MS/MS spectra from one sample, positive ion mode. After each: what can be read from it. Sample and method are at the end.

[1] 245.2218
strong (>30%): 184.1678 [C11H22NO+ (loss of C2H7NO)] 245.2224 [C13H29N2O2+ (precursor)]
medium (5-30%): 185.1705
What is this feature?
[M+H]+ of C13H28N2O2; best candidate, uncertain: N,N-dimethyl-3-(octanoylamino)propan-1-amine oxide, CCCCCCCC(=O)NCCC[N+](C)(C)[O-]. (p = 0.51). Observed at 2.9 min.
Chance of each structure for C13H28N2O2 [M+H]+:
  0.51 N,N-dimethyl-3-(octanoylamino)propan-1-amine oxide, CCCCCCCC(=O)NCCC[N+](C)(C)[O-]
  0.49 not listed

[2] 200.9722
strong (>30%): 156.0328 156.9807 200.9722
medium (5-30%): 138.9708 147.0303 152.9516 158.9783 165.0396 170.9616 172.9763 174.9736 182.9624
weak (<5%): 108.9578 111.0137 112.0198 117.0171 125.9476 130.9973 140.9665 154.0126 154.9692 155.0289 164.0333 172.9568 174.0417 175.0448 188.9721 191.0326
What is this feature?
Losses from the precursor: CO to 172.9763, CH2O to 170.9616, CO2 to 156.9807. Formula: undetermined. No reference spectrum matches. Observed at 0.2 min.

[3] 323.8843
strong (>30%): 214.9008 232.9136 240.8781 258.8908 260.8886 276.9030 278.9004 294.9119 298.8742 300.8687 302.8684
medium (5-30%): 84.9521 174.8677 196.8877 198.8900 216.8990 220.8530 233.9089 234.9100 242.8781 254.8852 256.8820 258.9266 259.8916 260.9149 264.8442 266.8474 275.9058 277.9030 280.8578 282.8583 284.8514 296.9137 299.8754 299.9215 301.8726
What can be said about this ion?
Reads as inorganic or metal-containing ion. (p = 0.80). Observed at 0.2 min.

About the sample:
Organism or sample type: Homo sapiens
Instrument: maXis
Study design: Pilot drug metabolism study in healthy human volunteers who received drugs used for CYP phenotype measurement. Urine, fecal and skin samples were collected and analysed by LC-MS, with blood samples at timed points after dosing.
Run details: clinical group: healthy; material: skin
Study: DrugMetabolism
Accession: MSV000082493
